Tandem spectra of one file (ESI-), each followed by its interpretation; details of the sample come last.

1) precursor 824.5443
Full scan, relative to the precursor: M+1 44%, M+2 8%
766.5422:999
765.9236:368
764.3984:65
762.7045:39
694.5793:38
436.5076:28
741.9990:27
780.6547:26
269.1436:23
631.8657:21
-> Likely formula C43H76NO8P ([M+CH3COO]-, ion C45H79NO10P-). (p = 0.74). Elutes at 5393 s. Energy setting: 35.
Peak assignments: 766.5422 C43H77NO8P-

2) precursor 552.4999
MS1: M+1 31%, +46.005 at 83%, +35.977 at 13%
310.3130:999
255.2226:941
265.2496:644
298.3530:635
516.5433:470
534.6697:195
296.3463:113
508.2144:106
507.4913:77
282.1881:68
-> Best ion formula, uncertain: C34H66NO4-. Elutes at 5394 s. Energy setting: 35.

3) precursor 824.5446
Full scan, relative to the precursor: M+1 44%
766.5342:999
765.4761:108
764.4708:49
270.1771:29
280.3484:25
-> Best ion formula, uncertain: C45H79NO10P-. This scan alone may not settle the call. Elutes at 5396 s. Energy setting: 35.

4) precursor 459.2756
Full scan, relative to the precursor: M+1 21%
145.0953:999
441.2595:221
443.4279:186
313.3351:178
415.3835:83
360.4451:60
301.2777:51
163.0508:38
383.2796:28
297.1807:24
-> Best ion formula, uncertain: C27H39O6-. This scan alone may not settle the call. Much of the strong signal is not assigned to this ion. Elutes at 5400 s. Energy setting: 35.

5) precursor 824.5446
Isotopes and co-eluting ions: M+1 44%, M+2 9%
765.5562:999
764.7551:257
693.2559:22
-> Best ion formula, uncertain: C45H79NO10P-. Elutes at 5402 s. Energy setting: 35.

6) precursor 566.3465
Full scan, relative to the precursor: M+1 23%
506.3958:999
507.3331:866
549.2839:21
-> Best ion formula, uncertain: C27H53NO9P-. This scan alone may not settle the call. Much of the strong signal is not assigned to this ion. Elutes at 5402 s. Energy setting: 35.

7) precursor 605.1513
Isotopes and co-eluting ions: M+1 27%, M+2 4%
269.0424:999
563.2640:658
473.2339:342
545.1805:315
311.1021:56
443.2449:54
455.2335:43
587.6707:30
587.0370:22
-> Best ion formula, uncertain: C28H29O15-. This scan alone may not settle the call. Much of the strong signal is not assigned to this ion. Elutes at 5403 s. Energy setting: 35.

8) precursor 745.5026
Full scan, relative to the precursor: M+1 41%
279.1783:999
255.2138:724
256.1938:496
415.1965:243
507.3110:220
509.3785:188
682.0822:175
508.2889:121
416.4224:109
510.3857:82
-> Best ion formula, uncertain: C40H74O10P-. This ion alone may not settle the call. Elutes at 5403 s. Energy setting: 35.

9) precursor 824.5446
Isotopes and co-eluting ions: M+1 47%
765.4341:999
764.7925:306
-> Best ion formula, uncertain: C45H79NO10P-. Much of the strong signal is not assigned to this ion. Elutes at 5405 s. Energy setting: 35.

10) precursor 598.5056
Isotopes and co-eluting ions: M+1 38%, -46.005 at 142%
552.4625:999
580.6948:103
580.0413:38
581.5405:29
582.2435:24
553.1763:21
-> Best ion formula, uncertain: C35H68NO6-. (p = 0.55). Elutes at 5409 s. Energy setting: 35.
Peak assignments: 552.4625 C33H62NO5-

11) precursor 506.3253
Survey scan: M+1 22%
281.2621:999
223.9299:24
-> Best ion formula, uncertain: C32H44NO4-. May be an in-source fragment. Much of the strong signal is not assigned to this ion. Elutes at 5415 s. Energy setting: 35.

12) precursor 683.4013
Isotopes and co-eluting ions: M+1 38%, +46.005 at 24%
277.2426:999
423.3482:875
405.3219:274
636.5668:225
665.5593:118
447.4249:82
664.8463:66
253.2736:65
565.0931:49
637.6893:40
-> Best ion formula, uncertain: C36H59O12-. This scan alone may not settle the call. Much of the strong signal is not assigned to this ion. Elutes at 5419 s. Energy setting: 35.

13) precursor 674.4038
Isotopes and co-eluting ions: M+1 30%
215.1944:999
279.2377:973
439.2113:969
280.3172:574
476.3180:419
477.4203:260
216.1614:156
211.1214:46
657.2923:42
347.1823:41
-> Tentatively the lipid PS 28:2 (C34H62NO10P, [M-H]-). (p = 0.57). Elutes at 5421 s. Energy setting: 35.
Peak assignments: 477.4203 C30H55NO3-•; 476.3180 C31H42NO3-; 439.2113 C19H36O9P-; 216.1614 C11H22NO3-

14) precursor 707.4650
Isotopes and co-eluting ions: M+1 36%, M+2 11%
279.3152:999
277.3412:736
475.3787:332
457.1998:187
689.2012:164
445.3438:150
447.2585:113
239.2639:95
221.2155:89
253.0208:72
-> Best ion formula, uncertain: C40H68O8P-. This scan alone may not settle the call. Much of the strong signal is not assigned to this ion. Elutes at 5425 s. Energy setting: 35.

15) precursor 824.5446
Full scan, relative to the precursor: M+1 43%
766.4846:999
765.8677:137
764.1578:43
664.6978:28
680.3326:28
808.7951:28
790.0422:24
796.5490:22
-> Best ion formula, uncertain: C45H79NO10P-. Elutes at 5427 s. Energy setting: 35.

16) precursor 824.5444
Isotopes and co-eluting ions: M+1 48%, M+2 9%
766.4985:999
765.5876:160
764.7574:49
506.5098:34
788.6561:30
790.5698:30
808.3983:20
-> Best ion formula, uncertain: C45H79NO10P-. This scan alone may not settle the call. Elutes at 5430 s. Energy setting: 35.

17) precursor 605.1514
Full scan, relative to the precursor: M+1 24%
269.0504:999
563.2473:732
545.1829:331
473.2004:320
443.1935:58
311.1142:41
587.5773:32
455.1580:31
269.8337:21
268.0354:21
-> Best ion formula, uncertain: C28H29O15-. This scan alone may not settle the call. Much of the strong signal is not assigned to this ion. Elutes at 5433 s. Energy setting: 35.

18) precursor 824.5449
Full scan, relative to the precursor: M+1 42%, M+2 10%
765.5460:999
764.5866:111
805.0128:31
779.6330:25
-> Likely formula C44H78NO8P ([M+HCOO]-, ion C45H79NO10P-). Likely class: Glycerophospholipids. (p = 0.72). Elutes at 5436 s. Energy setting: 35.
Peak assignments: 765.5460 C44H78O8P-

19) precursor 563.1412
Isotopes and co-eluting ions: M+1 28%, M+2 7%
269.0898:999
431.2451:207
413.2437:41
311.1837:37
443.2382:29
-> Composition C26H27O14-; not identified further. This scan alone may not settle the call. Elutes at 5437 s. Energy setting: 35.

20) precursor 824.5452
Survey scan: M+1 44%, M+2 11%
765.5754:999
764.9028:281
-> Best ion formula, uncertain: C45H79NO10P-. This scan alone may not settle the call. Elutes at 5439 s. Energy setting: 35.

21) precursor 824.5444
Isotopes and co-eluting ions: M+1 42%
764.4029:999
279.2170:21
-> Best ion formula, uncertain: C45H79NO10P-. This scan alone may not settle the call. Much of the strong signal is not assigned to this ion. Elutes at 5446 s. Energy setting: 35.

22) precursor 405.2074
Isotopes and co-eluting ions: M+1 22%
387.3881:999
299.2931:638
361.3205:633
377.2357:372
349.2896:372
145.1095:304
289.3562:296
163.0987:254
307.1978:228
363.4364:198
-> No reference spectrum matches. No formula scored well. Elutes at 5457 s. Energy setting: 35.

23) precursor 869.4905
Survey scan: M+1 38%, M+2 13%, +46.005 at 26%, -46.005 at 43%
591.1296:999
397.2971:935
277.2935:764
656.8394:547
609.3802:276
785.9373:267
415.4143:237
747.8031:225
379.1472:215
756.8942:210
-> Best ion formula, uncertain: C45H73O16-. This scan alone may not settle the call. Much of the strong signal is not assigned to this ion. Elutes at 5460 s. Energy setting: 35.

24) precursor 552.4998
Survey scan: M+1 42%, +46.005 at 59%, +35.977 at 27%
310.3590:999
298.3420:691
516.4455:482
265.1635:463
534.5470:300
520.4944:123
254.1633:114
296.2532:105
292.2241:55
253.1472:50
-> Best ion formula, uncertain: C34H66NO4-. Much of the strong signal is not assigned to this ion. Elutes at 5462 s. Energy setting: 35.

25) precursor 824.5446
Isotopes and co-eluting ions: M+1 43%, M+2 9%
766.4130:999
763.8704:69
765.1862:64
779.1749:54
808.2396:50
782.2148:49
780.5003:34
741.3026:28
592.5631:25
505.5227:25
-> Best ion formula, uncertain: C45H79NO10P-. Much of the strong signal is not assigned to this ion. Elutes at 5462 s. Energy setting: 35.

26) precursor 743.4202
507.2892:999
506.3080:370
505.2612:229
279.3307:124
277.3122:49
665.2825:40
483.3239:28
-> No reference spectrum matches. Ranked ion formulas (unconfirmed): C32H64N4O13P- 0.26. The spectrum may be mixed. Elutes at 5465 s. Energy setting: 35.

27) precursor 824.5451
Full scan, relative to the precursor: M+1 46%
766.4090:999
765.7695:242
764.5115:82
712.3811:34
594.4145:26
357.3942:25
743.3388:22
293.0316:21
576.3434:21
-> Best ion formula, uncertain: C45H79NO10P-. This scan alone may not settle the call. Much of the strong signal is not assigned to this ion. Elutes at 5466 s. Energy setting: 35.

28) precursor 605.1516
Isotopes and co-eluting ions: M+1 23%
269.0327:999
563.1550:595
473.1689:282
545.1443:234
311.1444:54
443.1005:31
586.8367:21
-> Best ion formula, uncertain: C28H29O15-. This scan alone may not settle the call. Much of the strong signal is not assigned to this ion. Elutes at 5468 s. Energy setting: 35.

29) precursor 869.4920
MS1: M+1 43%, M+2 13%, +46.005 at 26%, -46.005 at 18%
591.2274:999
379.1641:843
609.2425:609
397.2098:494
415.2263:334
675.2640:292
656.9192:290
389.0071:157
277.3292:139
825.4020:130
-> Best ion formula, uncertain: C45H73O16-. This scan alone may not settle the call. (p = 0.76). Elutes at 5469 s. Energy setting: 35.
Peak assignments: 609.2425 C26H41O16-; 591.2274 C26H39O15-; 415.2263 C28H31O3-; 397.2098 C17H33O10-

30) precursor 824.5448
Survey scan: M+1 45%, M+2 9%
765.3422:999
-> Best ion formula, uncertain: C45H79NO10P-. Much of the strong signal is not assigned to this ion. Elutes at 5471 s. Energy setting: 35.

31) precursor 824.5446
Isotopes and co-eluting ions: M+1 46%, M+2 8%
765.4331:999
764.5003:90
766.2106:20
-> Best ion formula, uncertain: C45H79NO10P-. Much of the strong signal is not assigned to this ion. Elutes at 5474 s. Energy setting: 35.

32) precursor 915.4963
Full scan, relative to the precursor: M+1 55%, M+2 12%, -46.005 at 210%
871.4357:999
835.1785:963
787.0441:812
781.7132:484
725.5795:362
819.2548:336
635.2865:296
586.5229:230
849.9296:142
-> Best ion formula, uncertain: C46H75O18-. This ion alone may not settle the call. Much of the strong signal is not assigned to this ion. Elutes at 5478 s. Energy setting: 35.

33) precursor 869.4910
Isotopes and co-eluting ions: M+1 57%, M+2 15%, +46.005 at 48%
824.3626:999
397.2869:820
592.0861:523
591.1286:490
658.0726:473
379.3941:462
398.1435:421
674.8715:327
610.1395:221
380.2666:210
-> Best ion formula, uncertain: C45H73O16-. This scan alone may not settle the call. Much of the strong signal is not assigned to this ion. Elutes at 5478 s. Energy setting: 35.

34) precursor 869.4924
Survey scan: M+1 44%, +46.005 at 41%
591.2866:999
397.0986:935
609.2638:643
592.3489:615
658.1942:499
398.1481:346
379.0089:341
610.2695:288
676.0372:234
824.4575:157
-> Best ion formula, uncertain: C45H73O16-. This scan alone may not settle the call. (p = 0.76). Elutes at 5482 s. Energy setting: 35.
Peak assignments: 824.4575 C43H68O15-•; 592.3489 C29H52O12-•; 591.2866 C24H47O16-; 397.0986 C14H21O13-

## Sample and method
Listed for the study as a whole: Petroselinum crispum, blank sample
MS platform: LTQ-FT (Thermo Fisher Scientific)
Sample metadata: tissue: shoot; cultivar: Paramount; organism: Petroselinum crispum
Data set: LC-MS analysis of parsley
